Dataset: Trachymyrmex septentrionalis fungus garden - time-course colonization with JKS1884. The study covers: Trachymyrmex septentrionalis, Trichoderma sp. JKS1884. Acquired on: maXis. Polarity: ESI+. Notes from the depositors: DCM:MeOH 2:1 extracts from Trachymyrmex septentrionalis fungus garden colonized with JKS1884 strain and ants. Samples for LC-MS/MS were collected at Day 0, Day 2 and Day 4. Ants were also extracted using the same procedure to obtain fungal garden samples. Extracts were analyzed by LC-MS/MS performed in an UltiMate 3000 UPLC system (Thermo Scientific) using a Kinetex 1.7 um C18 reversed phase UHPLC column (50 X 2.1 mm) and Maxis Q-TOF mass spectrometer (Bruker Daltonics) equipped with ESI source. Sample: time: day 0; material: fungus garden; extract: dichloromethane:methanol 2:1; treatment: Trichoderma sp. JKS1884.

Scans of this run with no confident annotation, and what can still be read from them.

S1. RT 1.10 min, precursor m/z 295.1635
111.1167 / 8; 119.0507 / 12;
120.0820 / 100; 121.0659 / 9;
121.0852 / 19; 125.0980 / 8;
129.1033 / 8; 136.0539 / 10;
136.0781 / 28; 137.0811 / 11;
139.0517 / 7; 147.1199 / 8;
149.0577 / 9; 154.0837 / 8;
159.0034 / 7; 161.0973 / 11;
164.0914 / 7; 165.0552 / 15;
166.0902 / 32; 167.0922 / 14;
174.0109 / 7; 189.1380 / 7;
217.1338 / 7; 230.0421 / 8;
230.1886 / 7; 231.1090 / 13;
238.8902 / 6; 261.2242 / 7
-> C15H23N2O4+; most likely C15H22N2O4 as [M+H]+. No structure assigned. Class: Carboxylic acids and derivatives. A better scan would help confirm this.
Peaks: 111.1167: C8H15+; 119.0507: C8H7O+; 120.0820: C8H10N+; 121.0659: C8H9O+; 129.1033: C6H13N2O+; 139.0517: C6H7N2O2+; 161.0973: C11H13O+; 165.0552: C9H9O3+; 217.1338: C13H17N2O+
Possible structures for C15H22N2O4 [M+H]+ (probability): Ile-Tyr, CCC(C)C(N)C(=O)NC(Cc1ccc(O)cc1)C(=O)O: 0.05; H-Leu-Tyr-OH, CC(C)CC(N)C(=O)NC(Cc1ccc(O)cc1)C(=O)O: 0.05; 2-(6-aminohexanoylamino)-3-(4-hydroxyphenyl)propanoic acid, NCCCCCC(=O)NC(Cc1ccc(O)cc1)C(=O)O: 0.04; not listed: 0.86

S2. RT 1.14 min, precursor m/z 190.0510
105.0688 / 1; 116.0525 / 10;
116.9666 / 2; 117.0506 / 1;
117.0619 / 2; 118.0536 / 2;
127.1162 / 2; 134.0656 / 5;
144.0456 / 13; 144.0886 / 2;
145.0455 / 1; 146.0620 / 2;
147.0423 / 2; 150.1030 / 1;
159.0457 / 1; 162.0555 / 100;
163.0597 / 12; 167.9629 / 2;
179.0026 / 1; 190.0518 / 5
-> Neutral losses: CH2O2 to 144.0456, C2H2O3 to 116.0525.

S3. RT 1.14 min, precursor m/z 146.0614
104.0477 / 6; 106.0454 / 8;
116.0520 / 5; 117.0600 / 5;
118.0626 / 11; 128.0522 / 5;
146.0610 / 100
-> Ion formula C9H8NO+; adduct and structure open.

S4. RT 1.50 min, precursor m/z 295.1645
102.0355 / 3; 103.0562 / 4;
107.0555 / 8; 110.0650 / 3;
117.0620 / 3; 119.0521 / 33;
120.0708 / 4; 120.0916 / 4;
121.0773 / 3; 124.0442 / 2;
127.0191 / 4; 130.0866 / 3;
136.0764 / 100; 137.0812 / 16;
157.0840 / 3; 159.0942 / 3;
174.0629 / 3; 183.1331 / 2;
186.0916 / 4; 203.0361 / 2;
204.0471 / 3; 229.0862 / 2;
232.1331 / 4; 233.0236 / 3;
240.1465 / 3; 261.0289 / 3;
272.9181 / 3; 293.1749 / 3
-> [M+H]+ of C15H22N2O4; a weak lead is H-Tyr-Ile-OH, CCC(C)C(NC(=O)C(N)Cc1ccc(O)cc1)C(=O)O or something close to it. Class: Carboxylic acids and derivatives.
Peaks: 136.0764: C8H10NO+; 232.1331: C14H18NO2+

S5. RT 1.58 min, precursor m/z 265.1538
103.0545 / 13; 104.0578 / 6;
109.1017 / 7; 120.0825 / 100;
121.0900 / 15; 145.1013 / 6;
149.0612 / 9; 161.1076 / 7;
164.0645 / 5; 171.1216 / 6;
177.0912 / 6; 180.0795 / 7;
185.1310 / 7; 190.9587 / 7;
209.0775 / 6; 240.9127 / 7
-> C14H21N2O3+; most likely C14H20N2O3 as [M+H]+. No structure assigned. Some main peaks are unassigned, so the spectrum may be mixed.

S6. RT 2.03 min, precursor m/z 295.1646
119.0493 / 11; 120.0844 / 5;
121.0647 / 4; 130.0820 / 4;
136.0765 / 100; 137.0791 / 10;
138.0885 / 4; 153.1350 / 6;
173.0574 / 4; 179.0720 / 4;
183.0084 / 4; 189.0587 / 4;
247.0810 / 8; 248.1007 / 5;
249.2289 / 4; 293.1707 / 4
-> C15H23N2O4+; most likely C15H22N2O4 as [M+H]+. No structure assigned. Class: Carboxylic acids and derivatives. A better scan would help confirm this.
Peaks: 119.0493: C8H7O+; 136.0765: C8H10NO+
Possible structures for C15H22N2O4 [M+H]+ (probability): H-Tyr-Leu-OH, CC(C)CC(NC(=O)C(N)Cc1ccc(O)cc1)C(=O)O: 0.08; H-Tyr-Ile-OH, CCC(C)C(NC(=O)C(N)Cc1ccc(O)cc1)C(=O)O: 0.03; not listed: 0.89

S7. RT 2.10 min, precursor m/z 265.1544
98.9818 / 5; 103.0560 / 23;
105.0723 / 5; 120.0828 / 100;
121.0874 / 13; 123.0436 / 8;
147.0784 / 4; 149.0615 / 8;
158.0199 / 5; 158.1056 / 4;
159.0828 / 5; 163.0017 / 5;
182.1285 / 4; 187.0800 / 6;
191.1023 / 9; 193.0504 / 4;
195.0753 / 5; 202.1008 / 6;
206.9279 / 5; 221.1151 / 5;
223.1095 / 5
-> Ion formula C14H21N2O3+; adduct and structure open. A better scan would help confirm this. Some main peaks are unassigned, so the spectrum may be mixed.

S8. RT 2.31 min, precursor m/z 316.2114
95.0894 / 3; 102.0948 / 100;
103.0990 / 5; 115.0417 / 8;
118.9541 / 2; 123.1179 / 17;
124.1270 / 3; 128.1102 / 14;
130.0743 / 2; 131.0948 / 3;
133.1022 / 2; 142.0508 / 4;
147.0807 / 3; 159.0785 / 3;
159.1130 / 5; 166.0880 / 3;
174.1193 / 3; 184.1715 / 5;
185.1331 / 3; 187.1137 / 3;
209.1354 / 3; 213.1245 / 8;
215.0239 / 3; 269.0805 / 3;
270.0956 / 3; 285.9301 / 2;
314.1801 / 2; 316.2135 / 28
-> Ion formula C16H30NO5+; adduct and structure open. A better scan would help confirm this. Some main peaks are unassigned, so the spectrum may be mixed.

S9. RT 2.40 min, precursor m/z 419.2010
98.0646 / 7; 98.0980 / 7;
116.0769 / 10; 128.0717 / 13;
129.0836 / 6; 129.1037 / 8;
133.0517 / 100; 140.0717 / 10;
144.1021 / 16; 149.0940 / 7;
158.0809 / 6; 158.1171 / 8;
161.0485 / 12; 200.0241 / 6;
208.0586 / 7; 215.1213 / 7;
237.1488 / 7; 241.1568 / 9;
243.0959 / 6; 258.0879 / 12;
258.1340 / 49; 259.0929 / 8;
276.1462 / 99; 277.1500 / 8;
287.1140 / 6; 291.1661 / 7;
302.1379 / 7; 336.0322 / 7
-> Small ions: 140.0717 C7H10NO2+, 129.1037 C6H13N2O+, 128.0717 C6H10NO2+, 98.0980 C6H12N+.

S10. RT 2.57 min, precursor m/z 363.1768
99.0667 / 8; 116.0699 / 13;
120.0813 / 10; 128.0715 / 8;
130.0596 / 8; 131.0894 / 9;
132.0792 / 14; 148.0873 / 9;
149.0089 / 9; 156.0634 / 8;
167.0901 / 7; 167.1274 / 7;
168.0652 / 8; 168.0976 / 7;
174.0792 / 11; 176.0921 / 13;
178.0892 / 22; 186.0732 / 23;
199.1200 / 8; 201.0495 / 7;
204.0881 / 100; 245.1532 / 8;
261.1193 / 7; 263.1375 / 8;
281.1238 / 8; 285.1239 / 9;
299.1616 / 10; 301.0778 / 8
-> Small ions: 148.0873 C8H10N3+, 120.0813 C8H10N+.

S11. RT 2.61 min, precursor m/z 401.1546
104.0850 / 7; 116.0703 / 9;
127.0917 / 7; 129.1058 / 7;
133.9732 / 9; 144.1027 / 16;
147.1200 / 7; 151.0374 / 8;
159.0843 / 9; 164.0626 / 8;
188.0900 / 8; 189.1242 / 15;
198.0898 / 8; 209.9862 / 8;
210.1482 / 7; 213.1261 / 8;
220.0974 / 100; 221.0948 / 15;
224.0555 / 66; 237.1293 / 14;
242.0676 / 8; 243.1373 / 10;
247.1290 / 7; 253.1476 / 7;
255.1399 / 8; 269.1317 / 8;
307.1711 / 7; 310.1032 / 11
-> Neutral losses: C6H12O6 to 221.0948. Small ions: 116.0703 C5H10NO2+.

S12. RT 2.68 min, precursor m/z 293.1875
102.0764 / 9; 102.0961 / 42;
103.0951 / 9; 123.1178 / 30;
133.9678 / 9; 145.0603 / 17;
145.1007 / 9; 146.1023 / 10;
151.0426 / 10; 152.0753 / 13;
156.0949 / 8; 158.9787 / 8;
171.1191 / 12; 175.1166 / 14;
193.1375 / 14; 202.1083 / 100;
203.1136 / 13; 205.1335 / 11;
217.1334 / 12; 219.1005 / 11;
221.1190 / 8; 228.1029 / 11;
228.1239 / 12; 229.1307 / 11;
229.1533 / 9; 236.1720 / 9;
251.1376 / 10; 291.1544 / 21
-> Tentative composition C16H25N2O3+. A better scan would help confirm this.

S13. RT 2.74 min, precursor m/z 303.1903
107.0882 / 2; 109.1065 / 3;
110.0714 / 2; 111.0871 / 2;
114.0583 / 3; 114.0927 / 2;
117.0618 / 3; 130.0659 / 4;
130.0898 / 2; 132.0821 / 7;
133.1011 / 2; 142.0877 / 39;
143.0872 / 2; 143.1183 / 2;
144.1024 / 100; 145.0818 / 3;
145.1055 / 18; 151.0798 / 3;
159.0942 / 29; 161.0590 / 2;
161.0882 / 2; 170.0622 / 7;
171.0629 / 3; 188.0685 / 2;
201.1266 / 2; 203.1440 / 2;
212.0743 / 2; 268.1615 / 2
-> C14H27N2O5+; most likely C14H26N2O5 as [M+H]+. No structure assigned. A better scan would help confirm this.
Peaks: 132.0821: C9H10N+; 142.0877: C7H12NO2+; 144.1024: C7H14NO2+

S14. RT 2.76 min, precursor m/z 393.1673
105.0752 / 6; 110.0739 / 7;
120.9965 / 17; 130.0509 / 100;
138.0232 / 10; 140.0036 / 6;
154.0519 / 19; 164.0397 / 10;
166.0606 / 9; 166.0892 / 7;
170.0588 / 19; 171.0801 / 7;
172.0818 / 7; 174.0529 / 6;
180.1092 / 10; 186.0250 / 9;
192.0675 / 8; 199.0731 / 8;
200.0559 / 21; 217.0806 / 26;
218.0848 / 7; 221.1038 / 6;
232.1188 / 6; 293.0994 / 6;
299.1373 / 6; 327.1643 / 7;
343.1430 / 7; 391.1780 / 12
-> C16H29N2O7S+; most likely C16H28N2O7S as [M+H]+. No structure assigned. A better scan would help confirm this.
Peaks: 120.9965: C3H5O3S+; 130.0509: C5H8NO3+; 138.0232: C3H8NO3S+; 170.0588: C8H10O4+•; 192.0675: C10H10NO3+; 199.0731: C8H11N2O4+; 200.0559: C8H10NO5+; 221.1038: C9H17O6+; 232.1188: C10H18NO5+

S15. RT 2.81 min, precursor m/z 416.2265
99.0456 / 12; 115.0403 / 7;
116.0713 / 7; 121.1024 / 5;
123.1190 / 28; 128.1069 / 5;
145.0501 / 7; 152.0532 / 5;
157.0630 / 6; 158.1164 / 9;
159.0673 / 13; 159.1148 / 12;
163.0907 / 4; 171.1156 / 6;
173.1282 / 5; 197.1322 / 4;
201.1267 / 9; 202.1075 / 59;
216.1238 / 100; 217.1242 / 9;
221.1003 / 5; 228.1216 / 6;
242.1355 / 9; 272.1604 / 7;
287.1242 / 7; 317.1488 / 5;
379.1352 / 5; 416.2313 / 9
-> C20H34NO8+; most likely C20H33NO8 as [M+H]+. No structure assigned. A better scan would help confirm this.
Peaks: 99.0456: C5H7O2+; 115.0403: C5H7O3+; 116.0713: C5H10NO2+; 121.1024: C9H13+; 128.1069: C7H14NO+; 145.0501: C6H9O4+; 197.1322: C15H17+; 202.1075: C9H16NO4+; 216.1238: C10H18NO4+; 416.2313: C20H34NO8+ precursor

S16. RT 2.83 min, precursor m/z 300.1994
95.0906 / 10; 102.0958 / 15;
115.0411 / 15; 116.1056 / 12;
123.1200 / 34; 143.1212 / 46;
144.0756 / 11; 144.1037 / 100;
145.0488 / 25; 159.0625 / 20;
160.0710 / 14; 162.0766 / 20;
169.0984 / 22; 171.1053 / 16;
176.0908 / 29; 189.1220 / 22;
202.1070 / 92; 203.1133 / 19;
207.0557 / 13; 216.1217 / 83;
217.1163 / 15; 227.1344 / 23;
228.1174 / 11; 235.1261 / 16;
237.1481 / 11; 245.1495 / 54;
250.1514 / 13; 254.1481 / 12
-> Small ions: 144.1037 C7H14NO2+.

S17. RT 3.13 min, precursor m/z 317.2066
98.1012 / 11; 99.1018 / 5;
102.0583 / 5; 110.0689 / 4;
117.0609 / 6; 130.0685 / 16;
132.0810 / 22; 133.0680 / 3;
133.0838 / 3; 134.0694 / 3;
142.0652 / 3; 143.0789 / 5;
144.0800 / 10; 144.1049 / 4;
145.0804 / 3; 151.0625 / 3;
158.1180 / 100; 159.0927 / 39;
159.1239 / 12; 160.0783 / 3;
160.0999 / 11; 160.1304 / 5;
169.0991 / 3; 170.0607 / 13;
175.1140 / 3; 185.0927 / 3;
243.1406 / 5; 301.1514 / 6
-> C15H29N2O5+; most likely C15H28N2O5 as [M+H]+. No structure assigned. Class: Carboxylic acids and derivatives.
Peaks: 132.0810: C9H10N+; 158.1180: C8H16NO2+; 159.0927: C10H11N2+; 160.0999: C10H12N2+•; 170.0607: C11H8NO+

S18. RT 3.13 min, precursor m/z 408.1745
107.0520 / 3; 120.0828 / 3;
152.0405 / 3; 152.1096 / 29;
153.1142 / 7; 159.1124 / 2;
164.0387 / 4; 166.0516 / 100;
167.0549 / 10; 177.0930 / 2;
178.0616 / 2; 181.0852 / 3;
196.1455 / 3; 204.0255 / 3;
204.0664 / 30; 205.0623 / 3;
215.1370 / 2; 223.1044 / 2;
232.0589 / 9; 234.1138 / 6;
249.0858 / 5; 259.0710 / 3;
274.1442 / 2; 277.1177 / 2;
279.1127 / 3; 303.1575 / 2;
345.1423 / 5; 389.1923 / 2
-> Tentative composition C19H26N3O7+.
Peaks: 166.0516: C8H8NO3+; 204.0664: C11H10NO3+; 234.1138: C13H16NO3+

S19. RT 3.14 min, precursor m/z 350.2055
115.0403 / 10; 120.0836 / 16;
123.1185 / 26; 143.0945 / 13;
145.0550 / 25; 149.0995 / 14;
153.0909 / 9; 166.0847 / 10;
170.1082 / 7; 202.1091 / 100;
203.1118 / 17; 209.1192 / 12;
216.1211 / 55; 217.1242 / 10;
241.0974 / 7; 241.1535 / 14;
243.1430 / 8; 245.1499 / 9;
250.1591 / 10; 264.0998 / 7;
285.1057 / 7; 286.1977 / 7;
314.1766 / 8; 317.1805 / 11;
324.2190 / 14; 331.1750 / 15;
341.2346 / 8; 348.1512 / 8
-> Tentative composition C18H28N3O4+. A better scan would help confirm this.
